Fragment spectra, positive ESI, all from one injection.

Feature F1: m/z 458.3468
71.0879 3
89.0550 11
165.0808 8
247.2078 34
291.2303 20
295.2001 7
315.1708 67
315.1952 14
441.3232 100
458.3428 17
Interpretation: Tentative composition C25H48NO6+. A better scan would help confirm this. (p = 0.73). RT = 31.8 min.
Peaks:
- 458.3428 precursor
- 441.3232 C25H45O6+ (loss of NH3)
- 247.2078 C17H27O+
Chance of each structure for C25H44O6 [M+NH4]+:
- CCCCCCCCCc1ccc(OCCOCCOCCOCCOCCO)cc1 (22%)
- something else (78%)

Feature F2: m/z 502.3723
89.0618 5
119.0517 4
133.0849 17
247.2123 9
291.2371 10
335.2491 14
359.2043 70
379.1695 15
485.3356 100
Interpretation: Tentative composition C27H52NO7+. RT = 31.8 min

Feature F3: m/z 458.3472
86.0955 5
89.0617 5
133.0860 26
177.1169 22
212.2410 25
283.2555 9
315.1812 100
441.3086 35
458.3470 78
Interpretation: Tentative composition C25H48NO6+. A better scan would help confirm this. (p = 0.78). RT = 31.7 min.
Peaks:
- 458.3470 precursor
- 315.1812 C16H27O6+

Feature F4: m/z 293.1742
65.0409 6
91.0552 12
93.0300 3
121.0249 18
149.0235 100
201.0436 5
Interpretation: Tentatively 2-nonoxycarbonylbenzoic acid, CCCCCCCCCOC(=O)c1ccccc1C(=O)O or a related isomer (C17H24O4, [M+H]+). (p = 0.51). RT = 31.8 min.
Peaks:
- 149.0235 C8H5O3+
- 91.0552 C7H7+
Chance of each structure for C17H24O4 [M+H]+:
- 2-nonoxycarbonylbenzoic acid, CCCCCCCCCOC(=O)c1ccccc1C(=O)O (9%)
- monoisononyl phthalate, CC(C)CCCCCCOC(=O)c1ccccc1C(=O)O (8%)
- something else (83%)

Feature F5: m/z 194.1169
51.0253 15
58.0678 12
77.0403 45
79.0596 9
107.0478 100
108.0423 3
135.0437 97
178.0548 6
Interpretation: The ion is C11H16NO2+. A better scan would help confirm this. RT = 31.4 min

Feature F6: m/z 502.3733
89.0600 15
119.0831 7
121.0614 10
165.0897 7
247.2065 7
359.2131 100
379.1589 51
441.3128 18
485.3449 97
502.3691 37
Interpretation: Tentative composition C27H52NO7+. A better scan would help confirm this. RT = 31.7 min

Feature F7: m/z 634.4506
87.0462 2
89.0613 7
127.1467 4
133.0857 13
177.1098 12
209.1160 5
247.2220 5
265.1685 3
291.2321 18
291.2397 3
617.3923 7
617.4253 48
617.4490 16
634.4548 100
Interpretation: The ion is C33H64NO10+. A better scan would help confirm this. (p = 0.92). RT = 31.7 min.
Peaks:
- 634.4548 precursor
- 617.4253 C33H61O10+ (loss of NH3)
- 291.2321 C19H31O2+
- 209.1160 C12H17O3+
- 133.0857 C6H13O3+

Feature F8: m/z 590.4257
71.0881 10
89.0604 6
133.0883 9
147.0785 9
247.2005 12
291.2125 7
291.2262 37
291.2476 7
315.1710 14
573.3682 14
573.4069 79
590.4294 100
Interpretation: Tentative composition C31H60NO9+. A better scan would help confirm this. RT = 31.7 min

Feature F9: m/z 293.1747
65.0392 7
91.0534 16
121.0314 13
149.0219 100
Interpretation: Tentative composition C17H25O4+. The call may need more than this one scan. RT = 31.9 min

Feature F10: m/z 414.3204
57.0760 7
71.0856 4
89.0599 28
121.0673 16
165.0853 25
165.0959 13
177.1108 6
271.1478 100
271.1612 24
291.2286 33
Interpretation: The ion is C23H44NO5+. A better scan would help confirm this. Some main peaks are unassigned, so the spectrum may be mixed. RT = 31.8 min

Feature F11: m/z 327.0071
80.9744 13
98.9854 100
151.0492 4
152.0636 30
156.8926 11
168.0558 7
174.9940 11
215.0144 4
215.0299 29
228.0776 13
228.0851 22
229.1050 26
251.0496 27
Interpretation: Tentative composition C9H19Cl3O4P+. A better scan would help confirm this. RT = 31.4 min

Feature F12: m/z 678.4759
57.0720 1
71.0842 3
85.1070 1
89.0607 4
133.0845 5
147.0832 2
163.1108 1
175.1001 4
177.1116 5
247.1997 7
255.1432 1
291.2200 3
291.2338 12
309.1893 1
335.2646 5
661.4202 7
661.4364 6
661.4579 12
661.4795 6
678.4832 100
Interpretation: Tentative composition C35H68NO11+. (p = 0.77). RT = 31.7 min.
Peaks:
- 678.4832 precursor
- 661.4579 C35H65O11+ (loss of NH3)
- 309.1893 C14H29O7+
- 291.2338 C19H31O2+
- 255.1432 C10H23O7+
- 177.1116 C8H17O4+
- 163.1108 C11H15O+
- 89.0607 C4H9O2+

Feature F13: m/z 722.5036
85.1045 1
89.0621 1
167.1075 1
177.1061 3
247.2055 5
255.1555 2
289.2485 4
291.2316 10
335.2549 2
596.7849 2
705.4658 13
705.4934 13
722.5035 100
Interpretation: Tentative composition C37H72NO12+. A better scan would help confirm this. RT = 31.8 min

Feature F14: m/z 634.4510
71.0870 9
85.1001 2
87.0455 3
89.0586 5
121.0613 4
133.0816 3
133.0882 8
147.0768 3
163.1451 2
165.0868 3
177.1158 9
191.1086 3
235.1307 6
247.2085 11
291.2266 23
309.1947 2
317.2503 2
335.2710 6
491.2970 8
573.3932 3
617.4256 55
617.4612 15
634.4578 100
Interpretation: [M+NH4]+ of C33H60O10; best candidate, uncertain: Nonoxynol-9, CCCCCCCCCc1ccc(OCCOCCOCCOCCOCCOCCOCCOCCOCCO)cc1. Class: Phenol ethers. A better scan would help confirm this. (p = 0.61). RT = 31.8 min.
Peaks:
- 634.4578 precursor
- 617.4256 C33H61O10+ (loss of NH3)
- 335.2710 C25H35+
- 317.2503 C21H33O2+
- 89.0586 C4H9O2+
Chance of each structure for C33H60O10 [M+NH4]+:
- Nonoxynol-9, CCCCCCCCCc1ccc(OCCOCCOCCOCCOCCOCCOCCOCCOCCO)cc1 (61%)
- CCC(C)CCC(CC)c1ccc(OCCOCCOCCOCCOCCOCCOCCOCCOCCO)cc1 (6%)
- CCC(C)CC(C)(CC)c1ccc(OCCOCCOCCOCCOCCOCCOCCOCCOCCO)cc1 (6%)
- CCCCCCC(C)(C)c1ccc(OCCOCCOCCOCCOCCOCCOCCOCCOCCO)cc1 (3%)
- something else (24%)

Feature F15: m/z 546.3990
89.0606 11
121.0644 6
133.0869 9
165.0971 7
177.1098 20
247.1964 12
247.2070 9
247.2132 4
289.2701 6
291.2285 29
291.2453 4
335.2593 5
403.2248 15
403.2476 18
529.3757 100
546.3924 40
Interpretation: Tentatively CCCCCCCCCc1ccc(OCCOCCOCCOCCOCCOCCOCCO)cc1 or a related isomer (C29H52O8, [M+NH4]+). A better scan would help confirm this. (p = 0.51). RT = 31.8 min.
Peaks:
- 529.3757 C29H53O8+ (loss of NH3)
- 247.2070 C17H27O+
- 121.0644 C8H9O+
Chance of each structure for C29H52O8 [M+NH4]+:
- CCCCCCCCCc1ccc(OCCOCCOCCOCCOCCOCCOCCO)cc1 (31%)
- CCCCCCC(C)(C)c1ccc(OCCOCCOCCOCCOCCOCCOCCO)cc1 (14%)
- CCC(C)CCC(CC)c1ccc(OCCOCCOCCOCCOCCOCCOCCO)cc1 (3%)
- something else (52%)

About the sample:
Source given for the study: vinegar
Mass spectrometer: Agilent 5977B,  TripleTOF5600
This injection: material: commercial vinegar
Data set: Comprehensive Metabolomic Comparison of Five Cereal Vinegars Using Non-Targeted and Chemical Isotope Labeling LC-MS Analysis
Tags: GC-MS, LC-MS
